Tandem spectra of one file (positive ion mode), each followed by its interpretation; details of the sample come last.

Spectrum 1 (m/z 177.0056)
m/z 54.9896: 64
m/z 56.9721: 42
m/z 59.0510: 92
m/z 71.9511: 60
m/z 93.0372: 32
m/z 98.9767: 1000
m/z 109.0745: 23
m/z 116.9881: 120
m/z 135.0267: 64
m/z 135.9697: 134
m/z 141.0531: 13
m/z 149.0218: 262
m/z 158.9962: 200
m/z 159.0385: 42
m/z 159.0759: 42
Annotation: Likely metal adduct ion. Confidence 0.59. It comes off at 704 s.

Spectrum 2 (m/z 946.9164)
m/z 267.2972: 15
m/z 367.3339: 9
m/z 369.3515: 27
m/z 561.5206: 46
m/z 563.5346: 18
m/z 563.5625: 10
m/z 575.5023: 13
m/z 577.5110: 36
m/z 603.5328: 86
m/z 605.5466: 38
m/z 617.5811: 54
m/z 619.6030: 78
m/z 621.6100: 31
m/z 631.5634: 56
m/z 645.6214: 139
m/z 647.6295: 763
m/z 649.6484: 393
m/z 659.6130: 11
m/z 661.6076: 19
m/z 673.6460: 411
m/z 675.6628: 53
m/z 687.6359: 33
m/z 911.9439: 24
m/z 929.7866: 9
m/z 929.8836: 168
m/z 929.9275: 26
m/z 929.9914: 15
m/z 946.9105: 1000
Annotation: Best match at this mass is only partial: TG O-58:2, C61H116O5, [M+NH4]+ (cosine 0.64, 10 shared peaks). It comes off at 710 s.

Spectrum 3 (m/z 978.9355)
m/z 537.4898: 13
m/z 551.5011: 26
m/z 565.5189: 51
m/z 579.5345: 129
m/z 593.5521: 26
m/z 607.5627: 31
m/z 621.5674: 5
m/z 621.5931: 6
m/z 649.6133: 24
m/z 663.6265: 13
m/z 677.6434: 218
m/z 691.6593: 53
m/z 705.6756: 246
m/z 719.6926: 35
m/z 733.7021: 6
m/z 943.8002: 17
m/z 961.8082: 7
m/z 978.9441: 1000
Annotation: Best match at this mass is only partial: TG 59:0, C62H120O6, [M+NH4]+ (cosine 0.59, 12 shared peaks). It comes off at 727 s.

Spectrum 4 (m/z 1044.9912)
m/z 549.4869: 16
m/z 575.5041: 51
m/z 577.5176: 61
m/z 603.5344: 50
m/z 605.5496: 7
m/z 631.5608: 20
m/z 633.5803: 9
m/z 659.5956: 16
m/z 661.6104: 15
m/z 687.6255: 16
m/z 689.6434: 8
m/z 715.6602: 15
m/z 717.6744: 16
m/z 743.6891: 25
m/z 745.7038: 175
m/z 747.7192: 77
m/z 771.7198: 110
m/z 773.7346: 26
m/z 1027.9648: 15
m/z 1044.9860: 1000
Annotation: Composition C67H130NO6+; not identified further. It comes off at 739 s.

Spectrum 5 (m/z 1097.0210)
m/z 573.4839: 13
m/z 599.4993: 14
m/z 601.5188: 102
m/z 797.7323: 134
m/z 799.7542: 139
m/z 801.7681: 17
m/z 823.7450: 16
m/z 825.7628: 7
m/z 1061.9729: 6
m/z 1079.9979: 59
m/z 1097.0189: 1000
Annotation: Likely formula C71H130O6 ([M+NH4]+, ion C71H134NO6+). It comes off at 748 s.

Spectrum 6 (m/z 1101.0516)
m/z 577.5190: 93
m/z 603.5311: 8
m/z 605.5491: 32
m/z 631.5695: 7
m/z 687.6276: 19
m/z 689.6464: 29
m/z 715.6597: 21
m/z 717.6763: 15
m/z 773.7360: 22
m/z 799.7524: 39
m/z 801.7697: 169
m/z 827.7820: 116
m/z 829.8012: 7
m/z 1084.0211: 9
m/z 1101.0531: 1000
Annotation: Ion formula probably C71H138NO6+. Confidence 0.65. It comes off at 791 s.
Peak formulas, by exact mass: 631.5695 = C41H75O4+; 687.6276 = C45H83O4+; 689.6464 = C45H85O4+; 715.6597 = C47H87O4+; 717.6763 = C47H89O4+; 773.7360 = C51H97O4+; 799.7524 = C53H99O4+; 801.7697 = C53H101O4+; 827.7820 = C55H103O4+; 829.8012 = C55H105O4+; 1101.0531 = precursor

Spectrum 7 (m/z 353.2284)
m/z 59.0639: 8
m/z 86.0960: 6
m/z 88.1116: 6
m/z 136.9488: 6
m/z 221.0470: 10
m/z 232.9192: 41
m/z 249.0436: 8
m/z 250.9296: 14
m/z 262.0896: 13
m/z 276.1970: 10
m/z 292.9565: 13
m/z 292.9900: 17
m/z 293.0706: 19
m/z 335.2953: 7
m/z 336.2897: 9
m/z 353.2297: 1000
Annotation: Fragments with one fitting formula: 88.1116 C5H14N+, 86.0960 C5H12N+. It comes off at 897 s.

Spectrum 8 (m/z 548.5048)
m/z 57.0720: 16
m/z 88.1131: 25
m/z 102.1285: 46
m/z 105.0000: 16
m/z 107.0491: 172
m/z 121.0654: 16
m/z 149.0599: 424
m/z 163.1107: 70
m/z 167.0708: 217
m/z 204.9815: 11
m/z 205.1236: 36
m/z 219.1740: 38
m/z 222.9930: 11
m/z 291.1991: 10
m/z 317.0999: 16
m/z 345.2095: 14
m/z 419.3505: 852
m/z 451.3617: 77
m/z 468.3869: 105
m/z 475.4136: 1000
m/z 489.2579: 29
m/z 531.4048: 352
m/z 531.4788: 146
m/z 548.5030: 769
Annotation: [M+NH4]+ of C35H62O3; probably Irganox 1076, CCCCCCCCCCCCCCCCCCOC(=O)CCc1cc(C(C)(C)C)c(O)c(C(C)(C)C)c1 or a near isomer. Confidence 0.86. It comes off at 940 s.
Ranked candidates for C35H62O3 [M+NH4]+: 0.38 Irganox 1076, CCCCCCCCCCCCCCCCCCOC(=O)CCc1cc(C(C)(C)C)c(O)c(C(C)(C)C)c1; 0.03 octadecyl 3-(2,3-ditert-butyl-4-hydroxyphenyl)propanoate, CCCCCCCCCCCCCCCCCCOC(=O)CCc1ccc(O)c(C(C)(C)C)c1C(C)(C)C; 0.59 something else
Peak formulas, by exact mass: 107.0491 = C7H7O+; 149.0599 = C9H9O2+; 167.0708 = C9H11O3+; 419.3505 = C27H47O3+; 475.4136 = C31H55O3+ (C4H11N lost); 531.4788 = C35H63O3+ (NH3 lost); 548.5030 = precursor

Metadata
Sample origin: Rattus norvegicus
Sample metadata: material: plasma; genotype: high capacity runner; treatment: ad libitum feeding; method: reversed phase LC-QTOF; feeding state: Fed; time: 52 weeks of diet
Data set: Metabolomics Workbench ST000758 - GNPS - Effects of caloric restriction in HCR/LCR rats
